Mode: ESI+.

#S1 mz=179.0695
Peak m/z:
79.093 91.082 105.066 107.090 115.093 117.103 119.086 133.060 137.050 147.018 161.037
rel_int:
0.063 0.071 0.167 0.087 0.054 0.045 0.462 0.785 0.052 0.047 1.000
Tentative composition C10H11O3+. A better scan would help confirm this. Much of the strong signal is not assigned to this ion. RT 612 s.

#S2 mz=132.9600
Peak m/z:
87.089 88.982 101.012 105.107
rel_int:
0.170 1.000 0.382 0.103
Reads as inorganic or metal-containing ion. A better scan would help confirm this. RT 558 s.

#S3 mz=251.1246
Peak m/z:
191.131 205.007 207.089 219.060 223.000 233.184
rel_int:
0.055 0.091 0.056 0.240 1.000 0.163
Tentative composition C12H20NaO4+. This ion alone may not settle the call. Much of the strong signal is not assigned to this ion. RT 551 s.

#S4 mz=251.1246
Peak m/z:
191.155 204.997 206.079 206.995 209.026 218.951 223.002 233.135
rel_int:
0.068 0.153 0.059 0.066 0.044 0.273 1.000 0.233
Tentative composition C12H20NaO4+. This ion alone may not settle the call. Much of the strong signal is not assigned to this ion. RT 522 s.

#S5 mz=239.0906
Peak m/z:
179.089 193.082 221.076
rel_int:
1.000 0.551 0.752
Tentative composition C12H15O5+. A better scan would help confirm this. RT 620 s.

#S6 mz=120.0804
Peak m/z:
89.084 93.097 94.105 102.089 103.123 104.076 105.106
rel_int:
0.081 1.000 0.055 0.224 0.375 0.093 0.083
Tentative composition C8H10N+. A better scan would help confirm this. Much of the strong signal is not assigned to this ion. RT 506 s.

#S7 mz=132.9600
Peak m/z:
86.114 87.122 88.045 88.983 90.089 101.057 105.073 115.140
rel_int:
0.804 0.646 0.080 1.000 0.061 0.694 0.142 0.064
Reads as inorganic or metal-containing ion. A better scan would help confirm this. RT 527 s.

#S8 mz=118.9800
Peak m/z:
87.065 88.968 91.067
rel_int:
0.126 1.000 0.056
Reads as inorganic or metal-containing ion. A better scan would help confirm this. RT 574 s.

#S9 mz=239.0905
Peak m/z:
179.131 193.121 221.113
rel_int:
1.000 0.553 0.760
The ion is C12H15O5+. A better scan would help confirm this. Much of the strong signal is not assigned to this ion. RT 622 s.

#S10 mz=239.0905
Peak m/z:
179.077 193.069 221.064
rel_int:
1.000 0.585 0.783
The ion is C12H15O5+. A better scan would help confirm this. Much of the strong signal is not assigned to this ion. RT 616 s.

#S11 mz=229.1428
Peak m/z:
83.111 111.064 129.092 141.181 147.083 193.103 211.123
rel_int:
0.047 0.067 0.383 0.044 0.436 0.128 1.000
Tentative composition C12H21O4+. A better scan would help confirm this. Much of the strong signal is not assigned to this ion. RT 497 s.

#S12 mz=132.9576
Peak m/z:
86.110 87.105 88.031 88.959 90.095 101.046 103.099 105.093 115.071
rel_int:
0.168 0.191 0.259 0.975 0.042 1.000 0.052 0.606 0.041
Reads as inorganic or metal-containing ion. A better scan would help confirm this. RT 605 s.

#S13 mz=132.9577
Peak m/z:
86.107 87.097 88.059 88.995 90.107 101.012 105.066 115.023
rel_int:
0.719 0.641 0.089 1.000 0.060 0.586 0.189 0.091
Reads as inorganic or metal-containing ion. A better scan would help confirm this. RT 516 s.

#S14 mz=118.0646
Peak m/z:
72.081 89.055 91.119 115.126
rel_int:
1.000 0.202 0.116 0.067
Tentative composition C8H8N+. A better scan would help confirm this. Much of the strong signal is not assigned to this ion. RT 532 s.

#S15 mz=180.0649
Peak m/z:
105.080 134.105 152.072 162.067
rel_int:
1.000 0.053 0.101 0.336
The ion is C9H10NO3+. A better scan would help confirm this. Much of the strong signal is not assigned to this ion. RT 571 s.

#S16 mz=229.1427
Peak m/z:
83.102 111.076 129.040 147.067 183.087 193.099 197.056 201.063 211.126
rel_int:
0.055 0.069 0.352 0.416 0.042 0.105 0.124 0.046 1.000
Tentative composition C12H21O4+. A better scan would help confirm this. Much of the strong signal is not assigned to this ion. RT 555 s.

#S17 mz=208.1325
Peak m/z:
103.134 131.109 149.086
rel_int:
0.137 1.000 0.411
Tentative composition C12H18NO2+. A better scan would help confirm this. Much of the strong signal is not assigned to this ion. RT 510 s.

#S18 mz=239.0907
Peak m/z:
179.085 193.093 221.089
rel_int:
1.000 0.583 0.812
Tentative composition C12H15O5+. A better scan would help confirm this. Much of the strong signal is not assigned to this ion. RT 615 s.

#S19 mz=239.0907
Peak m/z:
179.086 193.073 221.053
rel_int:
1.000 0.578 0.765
Tentative composition C12H15O5+. A better scan would help confirm this. Much of the strong signal is not assigned to this ion. RT 614 s.

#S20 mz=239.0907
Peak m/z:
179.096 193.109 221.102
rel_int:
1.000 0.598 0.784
Tentative composition C12H15O5+. A better scan would help confirm this. Much of the strong signal is not assigned to this ion. RT 624 s.

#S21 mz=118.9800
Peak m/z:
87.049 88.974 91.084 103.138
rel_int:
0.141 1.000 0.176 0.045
Reads as inorganic or metal-containing ion. A better scan would help confirm this. RT 514 s.

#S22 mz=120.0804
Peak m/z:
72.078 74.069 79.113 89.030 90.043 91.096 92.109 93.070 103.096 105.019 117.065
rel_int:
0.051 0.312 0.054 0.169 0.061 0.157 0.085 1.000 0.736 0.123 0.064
The ion is C8H10N+. A better scan would help confirm this. Much of the strong signal is not assigned to this ion. RT 473 s.

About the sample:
Organism: Homo sapiens
Mass spectrometer: LTQ Orbitrap Velos (Thermo Scientific)
Study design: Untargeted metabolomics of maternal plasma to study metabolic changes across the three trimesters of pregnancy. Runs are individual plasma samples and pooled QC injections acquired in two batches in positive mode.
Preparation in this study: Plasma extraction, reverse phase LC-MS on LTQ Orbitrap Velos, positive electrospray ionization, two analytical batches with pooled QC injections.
Run details: material: maternal plasma
Project: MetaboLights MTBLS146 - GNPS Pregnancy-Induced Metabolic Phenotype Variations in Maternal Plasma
